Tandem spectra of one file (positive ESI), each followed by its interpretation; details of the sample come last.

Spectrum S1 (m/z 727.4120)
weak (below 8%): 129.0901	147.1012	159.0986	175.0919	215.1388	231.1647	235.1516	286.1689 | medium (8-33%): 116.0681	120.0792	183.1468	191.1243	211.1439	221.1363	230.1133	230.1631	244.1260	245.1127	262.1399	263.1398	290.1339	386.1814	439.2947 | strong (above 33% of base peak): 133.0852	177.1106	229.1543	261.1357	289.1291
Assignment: Low-mass fragments fit 133.0852 C6H13O3+, 129.0901 C7H13O2+. Possible markers: 133.0852 (polyethylene glycol unit). Formula: undetermined. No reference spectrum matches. tR 399 s.

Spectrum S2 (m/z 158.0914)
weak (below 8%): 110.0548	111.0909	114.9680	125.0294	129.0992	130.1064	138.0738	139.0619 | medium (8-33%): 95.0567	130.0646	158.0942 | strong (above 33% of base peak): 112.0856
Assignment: Losses from the precursor: CH2O2 to 112.0856. Low-mass fragments fit 112.0856 C5H10N3+, 111.0909 C6H11N2+. Ranked ion formulas (unconfirmed): C6H12N3O2+ (35% of fragment height). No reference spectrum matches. tR 76 s.

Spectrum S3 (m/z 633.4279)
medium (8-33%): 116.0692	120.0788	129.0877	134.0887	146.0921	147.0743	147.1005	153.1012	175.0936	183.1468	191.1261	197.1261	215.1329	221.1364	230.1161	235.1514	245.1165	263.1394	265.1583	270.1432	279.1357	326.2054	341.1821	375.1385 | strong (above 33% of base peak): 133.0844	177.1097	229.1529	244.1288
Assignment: Low-mass fragments fit 153.1012 C8H13N2O+, 147.1005 C7H15O3+, 116.0692 C5H10NO2+. Formula: undetermined. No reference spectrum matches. tR 392 s.

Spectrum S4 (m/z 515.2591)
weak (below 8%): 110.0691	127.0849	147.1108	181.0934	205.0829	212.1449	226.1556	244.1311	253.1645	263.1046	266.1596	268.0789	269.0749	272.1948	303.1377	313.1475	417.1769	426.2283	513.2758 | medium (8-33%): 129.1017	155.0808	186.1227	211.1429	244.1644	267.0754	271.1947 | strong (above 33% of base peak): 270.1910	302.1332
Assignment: Low-mass fragments fit 155.0808 C7H11N2O2+, 129.1017 C6H13N2O+. Formula: undetermined. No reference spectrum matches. tR 184 s.

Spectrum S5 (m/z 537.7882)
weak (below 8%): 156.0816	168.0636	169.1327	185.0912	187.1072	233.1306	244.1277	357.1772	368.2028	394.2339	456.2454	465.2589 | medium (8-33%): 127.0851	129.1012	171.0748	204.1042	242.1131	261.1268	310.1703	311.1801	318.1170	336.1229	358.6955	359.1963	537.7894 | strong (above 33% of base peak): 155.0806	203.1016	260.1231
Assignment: Low-mass fragments fit 171.0748 C7H11N2O3+, 169.1327 C9H17N2O+, 155.0806 C7H11N2O2+, 129.1012 C6H13N2O+. Formula: undetermined. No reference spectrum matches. tR 225 s.

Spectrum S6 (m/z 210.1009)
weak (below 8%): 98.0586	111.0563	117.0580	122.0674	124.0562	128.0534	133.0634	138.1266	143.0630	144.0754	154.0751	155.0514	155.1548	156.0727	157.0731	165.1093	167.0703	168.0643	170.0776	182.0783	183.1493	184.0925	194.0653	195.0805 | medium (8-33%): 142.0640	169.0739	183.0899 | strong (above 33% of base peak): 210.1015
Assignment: Ion formula probably C13H12N3+. The call may need more than this one scan. tR 413 s.

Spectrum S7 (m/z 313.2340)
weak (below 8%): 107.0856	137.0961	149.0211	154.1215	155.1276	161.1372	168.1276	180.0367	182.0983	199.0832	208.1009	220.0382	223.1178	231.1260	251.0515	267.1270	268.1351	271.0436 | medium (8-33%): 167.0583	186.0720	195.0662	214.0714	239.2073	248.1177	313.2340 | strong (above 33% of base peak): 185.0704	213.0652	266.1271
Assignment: Low-mass fragments fit 155.1276 C7H15N4+. Formula: undetermined. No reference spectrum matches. tR 516 s.

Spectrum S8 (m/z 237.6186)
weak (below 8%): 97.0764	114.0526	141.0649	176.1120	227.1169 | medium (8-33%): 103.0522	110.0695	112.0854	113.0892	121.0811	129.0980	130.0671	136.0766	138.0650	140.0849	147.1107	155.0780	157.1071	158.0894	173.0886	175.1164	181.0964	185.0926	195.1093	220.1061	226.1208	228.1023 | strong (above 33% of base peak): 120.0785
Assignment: Formula: undetermined. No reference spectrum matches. tR 134 s.

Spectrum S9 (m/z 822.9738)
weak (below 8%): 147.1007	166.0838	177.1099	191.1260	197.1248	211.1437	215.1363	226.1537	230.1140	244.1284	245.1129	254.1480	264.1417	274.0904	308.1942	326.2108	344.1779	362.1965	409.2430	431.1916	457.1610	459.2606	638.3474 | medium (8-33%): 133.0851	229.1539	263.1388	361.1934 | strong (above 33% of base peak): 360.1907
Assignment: Low-mass fragments fit 147.1007 C7H15O3+, 133.0851 C6H13O3+. Formula: undetermined. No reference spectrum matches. tR 363 s.

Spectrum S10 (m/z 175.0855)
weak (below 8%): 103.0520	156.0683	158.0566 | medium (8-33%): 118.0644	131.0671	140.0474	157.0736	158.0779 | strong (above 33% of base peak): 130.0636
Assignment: Losses from the precursor: H2O to 157.0736, CH3NO to 130.0636. Ranked ion formulas (unconfirmed): C10H11N2O+ (34% of fragment height). The first would be C10H10N2O as [M+H]+. Under C10H11N2O+: assigned ions: 130.0636 C9H8N+, 118.0644 C8H8N+. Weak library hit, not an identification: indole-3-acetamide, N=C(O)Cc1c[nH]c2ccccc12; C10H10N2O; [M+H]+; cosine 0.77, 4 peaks. tR 202 s.

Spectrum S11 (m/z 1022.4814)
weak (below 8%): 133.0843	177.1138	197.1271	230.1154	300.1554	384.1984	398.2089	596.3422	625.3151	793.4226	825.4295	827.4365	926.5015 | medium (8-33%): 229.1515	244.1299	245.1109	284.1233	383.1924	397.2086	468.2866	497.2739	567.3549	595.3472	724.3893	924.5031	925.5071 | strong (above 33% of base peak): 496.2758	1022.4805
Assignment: Losses from the precursor: H3PO4 to 924.5031. Formula: undetermined. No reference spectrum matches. tR 405 s.

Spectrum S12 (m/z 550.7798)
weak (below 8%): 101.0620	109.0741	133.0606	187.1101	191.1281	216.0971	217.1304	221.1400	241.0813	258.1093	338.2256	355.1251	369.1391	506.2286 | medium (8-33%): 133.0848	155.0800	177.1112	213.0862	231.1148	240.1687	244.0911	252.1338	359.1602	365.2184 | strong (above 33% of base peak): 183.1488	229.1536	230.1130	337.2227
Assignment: Low-mass fragments fit 155.0800 C7H11N2O2+, 133.0848 C6H13O3+. Possible markers: 133.0848 (polyethylene glycol unit). Formula: undetermined. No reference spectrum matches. tR 398 s.

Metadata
Organism or sample type: Staphylococcus aureus
Instrument: maXis
Study design: Cutibacterium acnes and Staphylococcus aureus were grown alone and together in BHI liquid medium under anaerobic conditions for 3-5 days. Culture supernatants were extracted with XAD16 resin to compare the metabolites of monocultures and cocultures. Medium blanks, solvent blanks and a standard mix were also run.
Medium: BHI liquid medium
Material: culture supernatant XAD16 extract
Strain: JE2
Treatment: monoculture
Setting: anaerobic culture
Method: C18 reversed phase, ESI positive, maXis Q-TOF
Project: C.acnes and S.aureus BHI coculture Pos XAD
